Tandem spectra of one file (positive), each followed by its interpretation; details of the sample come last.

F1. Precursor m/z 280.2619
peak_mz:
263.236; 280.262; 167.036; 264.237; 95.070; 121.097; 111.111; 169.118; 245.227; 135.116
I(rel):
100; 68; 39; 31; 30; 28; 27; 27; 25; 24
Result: Ion formula probably C18H34NO+. tR 6.2 min.

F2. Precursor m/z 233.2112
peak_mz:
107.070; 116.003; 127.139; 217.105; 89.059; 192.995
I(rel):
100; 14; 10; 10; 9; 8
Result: Small ions: 89.059 C4H9O2+. Ranked ion formulas (unconfirmed): C13H29O3+ (score 0.23, explains 50%). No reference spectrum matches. tR 5.5 min.

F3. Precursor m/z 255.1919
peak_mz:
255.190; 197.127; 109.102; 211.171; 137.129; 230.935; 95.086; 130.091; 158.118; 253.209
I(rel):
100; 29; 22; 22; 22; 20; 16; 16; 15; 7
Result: Small ions: 109.102 C8H13+, 95.086 C7H11+. No confident formula. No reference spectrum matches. tR 5.5 min.

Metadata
Species: Staphylococcus capitis
Acquired on: maXis
Sample: setting: healthy human skin isolate; medium: Tryptic Soy Broth; material: bacterial culture supernatant extract; extract: methanol
Study: Staphylococcus healthy skin isolates
Repository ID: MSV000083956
